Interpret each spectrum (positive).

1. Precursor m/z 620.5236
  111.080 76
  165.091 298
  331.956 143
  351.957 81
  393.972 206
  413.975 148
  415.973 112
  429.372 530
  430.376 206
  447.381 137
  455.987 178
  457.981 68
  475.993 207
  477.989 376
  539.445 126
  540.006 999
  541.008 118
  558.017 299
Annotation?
Ion formula probably C38H70NO5+. Some main peaks are unassigned, so the spectrum may be mixed. It comes off at 8.9 min.

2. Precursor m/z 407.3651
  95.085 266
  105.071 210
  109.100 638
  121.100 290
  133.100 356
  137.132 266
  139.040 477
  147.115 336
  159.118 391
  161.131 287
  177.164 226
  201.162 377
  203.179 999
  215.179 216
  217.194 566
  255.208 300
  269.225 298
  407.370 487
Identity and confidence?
The ion is C30H47+. This scan alone may not settle the call. It comes off at 8.9 min.

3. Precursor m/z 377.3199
  155.087 318
  157.102 273 <C12H13+>
  158.105 208
  171.117 259 <C13H15+>
  183.117 547 <C14H15+>
  185.132 276 <C14H17+>
  195.117 300 <C15H15+>
  197.134 250
  199.148 357 <C15H19+>
  209.135 208
  211.149 327
  213.163 318 <C16H21+>
  225.163 367 <C17H21+>
  237.162 309 <C18H21+>
  251.179 612 <C19H23+>
  252.187 999 <C19H24+•>
  253.194 421 <C19H25+>
  377.324 298 <precursor>
Annotation?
Ion formula probably C28H41+. (p = 0.73). It comes off at 8.9 min.
Candidates, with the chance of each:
8% CC(C)C(C)C=CC(C)C1CC=C2C3=C(CCC21C)C1(C)CCC(O)CC1=CC3 as [M+H-H2O]+
7% CC(C)C(C)C=CC(C)C1CCC2C3=CC=C4C=CCCC4(C)C3=CCC21C as [M+H]+
85% something else

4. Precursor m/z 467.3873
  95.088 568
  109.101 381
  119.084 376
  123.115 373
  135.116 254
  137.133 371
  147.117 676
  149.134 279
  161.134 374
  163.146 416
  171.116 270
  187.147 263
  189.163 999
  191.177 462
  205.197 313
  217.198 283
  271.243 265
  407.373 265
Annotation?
The ion is C32H51O2+. This scan alone may not settle the call. It comes off at 9.0 min.

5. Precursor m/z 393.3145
  133.100 48
  145.102 55
  183.118 57
  195.116 61 <C15H15+>
  197.132 49 <C15H17+>
  214.133 44
  215.139 59
  224.155 89
  227.144 63 <C16H19O+>
  235.147 40
  239.144 44 <C17H19O+>
  241.160 52
  253.159 159 <C18H21O+>
  254.163 45
  267.174 93 <C19H23O+>
  268.182 999 <C19H24O+•>
  269.186 185
  393.315 369 <precursor>
Identity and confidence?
Ion formula probably C28H41O+. This scan alone may not settle the call. (p = 0.84). It comes off at 9.0 min.
Candidates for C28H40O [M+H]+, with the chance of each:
34% Ergosta-4,6,8(14),22-tetraen-3-one, CC(C)C(C)C=CC(C)C1CCC2=C3C=CC4=CC(=O)CCC4(C)C3CCC21C
5% C=C1C(=CC=C2CCCC3(C)C2CCC3C(C)C=CC=CC=O)CC(C)CC1C
61% something else

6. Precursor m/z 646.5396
  107.084 92
  133.102 79
  135.081 69 <C9H11O+>
  139.077 77
  181.122 999 <C11H17O2+>
  182.127 71
  187.150 75
  189.166 98
  213.162 68
  215.140 109
  227.185 82
  319.199 79
  335.182 68
  412.361 106
  503.249 72
  566.460 86
  643.499 82
  644.490 84
Which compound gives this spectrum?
Ion formula probably C40H72NO5+. (p = 0.84). It comes off at 9.0 min.

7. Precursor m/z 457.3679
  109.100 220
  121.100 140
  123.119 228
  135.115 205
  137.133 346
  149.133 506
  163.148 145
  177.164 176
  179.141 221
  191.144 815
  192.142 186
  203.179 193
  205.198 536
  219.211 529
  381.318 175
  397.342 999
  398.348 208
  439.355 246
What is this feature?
Small ions: 163.148 C12H19+, 149.133 C11H17+, 109.100 C8H13+. No formula scored well. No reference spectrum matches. It comes off at 9.1 min.

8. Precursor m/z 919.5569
  520.247 280 <C34H34NO4+>
  533.251 275 <C32H37O7+>
  548.281 196 <C36H38NO4+>
  551.265 524
  552.274 256 <C35H38NO5+>
  591.262 999 <C35H35N4O5+>
  592.265 462
  593.275 825 <C35H37N4O5+>
  594.279 266
  607.253 197 <C35H35N4O6+>
  608.258 217
  609.271 382 <C35H37N4O6+>
  610.275 169
  639.280 193 <C36H39N4O7+>
  901.546 342 <C55H73N4O7+>
  902.554 240 <C55H74N4O7+•>
  917.546 208
  919.559 722 <precursor>
Identity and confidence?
Likely formula C55H74N4O8 ([M+H]+, ion C55H75N4O8+). (p = 0.75). It comes off at 9.1 min.

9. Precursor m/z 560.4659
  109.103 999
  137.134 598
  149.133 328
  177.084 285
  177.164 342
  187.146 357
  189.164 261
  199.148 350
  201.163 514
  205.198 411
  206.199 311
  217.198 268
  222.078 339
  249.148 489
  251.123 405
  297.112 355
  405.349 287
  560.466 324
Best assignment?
Ion formula probably C33H63NNaO4+. Another ion of the same compound would help confirm this. It comes off at 9.1 min.

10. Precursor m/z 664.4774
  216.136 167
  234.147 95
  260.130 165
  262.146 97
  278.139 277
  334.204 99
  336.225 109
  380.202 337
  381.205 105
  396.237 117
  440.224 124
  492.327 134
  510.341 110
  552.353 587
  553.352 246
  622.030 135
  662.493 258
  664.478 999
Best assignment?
No formula scored well. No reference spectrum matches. It comes off at 9.1 min.

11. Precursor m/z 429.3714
  137.097 79
  139.075 78 <C8H11O2+>
  149.096 172 <C10H13O+>
  151.074 115 <C9H11O2+>
  163.111 171 <C11H15O+>
  165.091 999 <C10H13O2+>
  166.093 107
  167.070 136
  175.111 114 <C12H15O+>
  177.091 278 <C11H13O2+>
  189.125 65
  191.107 338 <C12H15O2+>
  192.113 75
  201.124 77
  205.123 205 <C13H17O2+>
  219.137 91 <C14H19O2+>
  275.196 62
  429.370 87 <precursor>
What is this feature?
Ion formula probably C29H49O2+. (p = 0.58). It comes off at 9.1 min.
Candidates, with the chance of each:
30% Cc1c(C)c2c(c(C)c1O)C=CC(C)(CCCC(C)CCCC(C)CCCC(C)C)O2 as [M+H]+
7% Tocopherylquinone, CC1=C(C)C(=O)C(CCC(C)(O)CCCC(C)CCCC(C)CCCC(C)C)=C(C)C1=O as [M+H-H2O]+
63% something else

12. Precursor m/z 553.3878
  269.081 70 <C16H13O4+>
  287.092 999 <C16H15O5+>
  288.095 215
  301.111 21
  535.381 62
  550.627 149
  551.628 106
  553.387 681 <precursor>
Identity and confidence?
Likely formula C35H52O5 ([M+H]+, ion C35H53O5+). Class: Prenol lipids. (p = 0.89). It comes off at 9.1 min.

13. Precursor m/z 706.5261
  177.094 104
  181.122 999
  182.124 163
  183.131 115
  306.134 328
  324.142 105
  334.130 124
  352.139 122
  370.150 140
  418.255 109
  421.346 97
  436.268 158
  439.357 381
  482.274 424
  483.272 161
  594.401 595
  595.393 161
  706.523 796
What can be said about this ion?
No formula scored well. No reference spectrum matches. It comes off at 9.1 min.

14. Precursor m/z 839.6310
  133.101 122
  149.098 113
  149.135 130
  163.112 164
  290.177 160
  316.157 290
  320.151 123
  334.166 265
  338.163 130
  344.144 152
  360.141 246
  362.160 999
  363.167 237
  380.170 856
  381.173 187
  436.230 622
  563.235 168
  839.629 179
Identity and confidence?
Small ions: 163.112 C11H15O+. No formula scored well. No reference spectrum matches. It comes off at 9.1 min.

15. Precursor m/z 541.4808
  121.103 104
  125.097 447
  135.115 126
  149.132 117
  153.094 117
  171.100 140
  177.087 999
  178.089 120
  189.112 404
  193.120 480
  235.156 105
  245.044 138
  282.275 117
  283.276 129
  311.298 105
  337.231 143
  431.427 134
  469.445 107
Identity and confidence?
Ion formula probably C33H65O5+. This scan alone may not settle the call. Some main peaks are unassigned, so the spectrum may be mixed. It comes off at 9.1 min.

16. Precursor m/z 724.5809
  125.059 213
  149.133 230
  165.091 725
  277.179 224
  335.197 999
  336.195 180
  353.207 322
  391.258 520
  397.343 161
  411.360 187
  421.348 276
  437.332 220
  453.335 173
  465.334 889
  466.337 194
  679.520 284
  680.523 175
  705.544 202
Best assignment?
Small ions: 165.091 C10H13O2+, 149.133 C11H17+. No formula scored well. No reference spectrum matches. It comes off at 9.2 min.

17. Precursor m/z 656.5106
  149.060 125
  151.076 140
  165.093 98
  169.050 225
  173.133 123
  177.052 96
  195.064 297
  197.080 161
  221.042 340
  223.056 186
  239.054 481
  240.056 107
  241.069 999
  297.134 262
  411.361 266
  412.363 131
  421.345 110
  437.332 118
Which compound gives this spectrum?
Small ions: 173.133 C13H17+. No formula scored well. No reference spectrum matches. It comes off at 9.2 min.

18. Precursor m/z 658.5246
  121.103 89
  169.051 262
  169.097 102
  179.038 167
  179.070 186 <C10H11O3+>
  181.121 168
  195.064 204 <C10H11O4+>
  197.080 250 <C10H13O4+>
  221.044 762 <C11H9O5+>
  223.061 336
  239.053 128
  241.070 999 <C11H13O6+>
  242.073 213
  259.083 90
  267.119 94
  295.120 194
  297.135 332
  658.516 100
What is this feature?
Ion formula probably C37H72NO8+. (p = 0.55). It comes off at 9.2 min.

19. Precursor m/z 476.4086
  151.075 239 <C9H11O2+>
  165.054 155 <C9H9O3+>
  165.091 105 <C10H13O2+>
  167.070 999 <C9H11O3+>
  168.073 87
  177.090 75 <C11H13O2+>
  179.070 113 <C10H11O3+>
  181.086 86 <C10H13O3+>
  189.090 106 <C12H13O2+>
  193.085 222 <C11H13O3+>
  203.106 113 <C13H15O2+>
  207.101 261 <C12H15O3+>
  217.123 64 <C14H17O2+>
  221.116 121 <C13H17O3+>
  235.131 87
  413.341 62 <C28H45O2+>
  431.351 467 <C28H47O3+>
  432.354 128
Which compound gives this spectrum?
Ion formula probably C30H54NO3+. This scan alone may not settle the call. (p = 0.81). It comes off at 9.2 min.

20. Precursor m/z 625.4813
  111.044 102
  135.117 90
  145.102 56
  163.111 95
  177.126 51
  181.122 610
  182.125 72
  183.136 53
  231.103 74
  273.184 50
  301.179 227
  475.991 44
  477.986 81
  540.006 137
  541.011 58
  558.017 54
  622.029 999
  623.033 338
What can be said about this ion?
Small ions: 145.102 C11H13+, 135.117 C10H15+. No formula scored well. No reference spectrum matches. It comes off at 9.2 min.

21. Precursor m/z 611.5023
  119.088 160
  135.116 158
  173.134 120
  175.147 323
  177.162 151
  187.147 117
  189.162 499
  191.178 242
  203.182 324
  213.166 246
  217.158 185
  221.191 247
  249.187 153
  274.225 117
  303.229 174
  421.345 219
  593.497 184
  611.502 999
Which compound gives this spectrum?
Ion formula probably C40H67O4+. This scan alone may not settle the call. It comes off at 9.2 min.

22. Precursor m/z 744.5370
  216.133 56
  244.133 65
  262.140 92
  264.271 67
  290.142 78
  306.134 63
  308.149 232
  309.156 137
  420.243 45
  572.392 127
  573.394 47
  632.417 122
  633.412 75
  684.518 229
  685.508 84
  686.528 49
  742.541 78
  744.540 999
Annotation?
Neutral losses: C2H4O2 to 684.518. No formula scored well. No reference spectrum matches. It comes off at 9.4 min.

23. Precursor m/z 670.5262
  121.101 168
  145.101 113 <C11H13+>
  147.117 80 <C11H15+>
  149.060 90 <C9H9O2+>
  159.120 99
  165.055 104 <C9H9O3+>
  166.060 85
  193.051 99
  194.055 141
  203.139 79
  211.060 999 <C10H11O5+>
  212.063 191
  213.078 131 <C13H11NO2+•>
  217.162 105
  223.136 81
  229.065 84
  375.360 106
  587.497 104
What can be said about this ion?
Likely formula C38H68O8 ([M+NH4]+, ion C38H72NO8+). This scan alone may not settle the call. (p = 0.75). It comes off at 9.4 min.
Candidates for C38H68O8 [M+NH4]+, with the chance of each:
15% CCCCCCCCCCCCC(O)C1CCC(C(O)CCCC2OC(C)(C)OC2CCCCCC(O)CC2=CC(C)OC2=O)O1
9% CCCCCCCCCCCCC(O)C1CCC(C(O)CCC2CC(CCCCCC(O)CC3=CC(C)OC3=O)OC(C)(C)O2)O1
7% CCCCCCCCCCCCC1OC(C)(C)OC1CCC(O)C1CCC(CC(O)CCCCCC(O)CC2=CC(C)OC2=O)O1
4% CCCCCCCCCCCCC(O)C1CCC(C(O)CCC(O)C2CCC(CCCCCCC(O)CC3=CC(C)OC3=O)O2)O1
65% something else

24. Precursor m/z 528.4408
  95.086 187 <C7H11+>
  109.102 292
  121.102 292
  123.117 186 <C9H15+>
  131.089 156
  149.096 999 <C10H13O+>
  149.132 755 <C11H17+>
  151.146 112
  163.111 276 <C11H15O+>
  163.147 245 <C12H19+>
  177.126 187
  177.163 121 <C13H21+>
  205.158 384 <C14H21O+>
  205.198 408
  217.194 128 <C16H25+>
  219.175 364 <C15H23O+>
  219.209 380
  423.363 188 <C30H47O+>
Identity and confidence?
Likely formula C34H54O3 ([M+NH4]+, ion C34H58NO3+). (p = 0.78). It comes off at 9.4 min.

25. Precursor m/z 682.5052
  125.061 93
  189.163 83 <C14H21+>
  193.048 115
  195.064 136
  207.066 88 <C11H11O4+>
  225.075 115 <C11H13O5+>
  233.082 104 <C13H13O4+>
  235.096 123 <C13H15O4+>
  264.122 136 <C14H18NO4+>
  275.120 80
  282.275 74
  300.290 80 <C18H38NO2+>
  411.361 453 <C29H47O+>
  412.372 145
  439.323 108 <C29H43O3+>
  457.328 999 <C29H45O4+>
  458.337 312 <C29H46O4+•>
  459.334 88
What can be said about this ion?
Ion formula probably C42H68NO6+. This scan alone may not settle the call. (p = 0.74). It comes off at 9.4 min.

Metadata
Organism: Atta texana
Mass spectrometer: maXis
Material: fungus garden
Setting: fungus garden layer D
Method: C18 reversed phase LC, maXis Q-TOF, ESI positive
Extract: dichloromethane-methanol (2:1)
Dataset: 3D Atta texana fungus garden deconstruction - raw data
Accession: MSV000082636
